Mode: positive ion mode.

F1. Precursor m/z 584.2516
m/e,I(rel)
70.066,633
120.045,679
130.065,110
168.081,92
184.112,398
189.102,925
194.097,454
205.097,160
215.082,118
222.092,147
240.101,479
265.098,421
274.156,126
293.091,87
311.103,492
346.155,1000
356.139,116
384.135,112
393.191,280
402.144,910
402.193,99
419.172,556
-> Best ion formula, uncertain: C32H34N5O6+. Class: Carboxylic acids and derivatives. Confidence 0.69. RT 350 s.
Fragment ions: m/z 419.172 C23H23N4O4+; m/z 402.144 C23H20N3O4+; m/z 393.191 C22H25N4O3+; m/z 384.135 C23H18N3O3+; m/z 356.139 C22H18N3O2+; m/z 346.155 C21H20N3O2+; m/z 311.103 C17H15N2O4+; m/z 293.091 C17H13N2O3+; m/z 274.156 C15H20N3O2+; m/z 265.098 C16H13N2O2+; m/z 240.101 C15H14NO2+; m/z 222.092 C15H12NO+; m/z 215.082 C12H11N2O2+; m/z 205.097 C11H13N2O2+; m/z 194.097 C14H12N+; m/z 189.102 C11H13N2O+; m/z 184.112 C13H14N+; m/z 168.081 C12H10N+; m/z 130.065 C9H8N+; m/z 120.045 C7H6NO+; m/z 70.066 C4H8N+

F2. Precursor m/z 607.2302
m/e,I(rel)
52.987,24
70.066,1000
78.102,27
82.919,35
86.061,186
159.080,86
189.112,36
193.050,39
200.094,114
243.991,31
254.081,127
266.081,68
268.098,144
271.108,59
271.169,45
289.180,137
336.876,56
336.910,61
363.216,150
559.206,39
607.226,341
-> Small ions: 86.061 C4H8NO+, 70.066 C4H8N+. No confident formula. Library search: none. RT 352 s.

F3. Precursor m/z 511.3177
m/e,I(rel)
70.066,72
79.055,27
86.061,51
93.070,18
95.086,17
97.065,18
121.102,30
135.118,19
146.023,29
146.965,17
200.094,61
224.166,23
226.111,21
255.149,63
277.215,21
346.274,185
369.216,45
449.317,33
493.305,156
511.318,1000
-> Ranked ion formulas (unconfirmed): C30H43N2O5+ (score 0.64, explains 89%). If C30H43N2O5+: fragment formulas: 493.305 C30H41N2O4+, 449.317 C29H41N2O2+, 369.216 C22H29N2O3+, 346.274 C22H36NO2+, 277.215 C18H29O2+, 255.149 C16H19N2O+, 224.166 C13H22NO2+, 135.118 C10H15+, 121.102 C9H13+, 97.065 C6H9O+, 95.086 C7H11+, 93.070 C7H9+, 86.061 C4H8NO+, 79.055 C6H7+, 70.066 C4H8N+. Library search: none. RT 352 s.

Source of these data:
Source: Indigofera tinctoria
Acquired on: Orbitrap Fusion
Run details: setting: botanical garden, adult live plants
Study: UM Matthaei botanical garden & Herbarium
